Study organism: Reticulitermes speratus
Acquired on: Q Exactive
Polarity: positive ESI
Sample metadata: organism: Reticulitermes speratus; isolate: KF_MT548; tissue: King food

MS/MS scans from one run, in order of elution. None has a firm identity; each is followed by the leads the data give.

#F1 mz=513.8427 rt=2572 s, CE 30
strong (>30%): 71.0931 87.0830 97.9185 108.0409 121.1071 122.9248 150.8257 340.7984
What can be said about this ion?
Likely inorganic or metal-containing ion. A better scan would help confirm this.

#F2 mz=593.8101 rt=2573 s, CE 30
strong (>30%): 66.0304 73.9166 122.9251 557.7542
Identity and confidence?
Likely inorganic or metal-containing ion.

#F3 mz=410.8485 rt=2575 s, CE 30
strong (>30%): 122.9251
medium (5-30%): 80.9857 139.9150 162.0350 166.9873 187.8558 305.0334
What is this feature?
Likely inorganic or metal-containing ion.
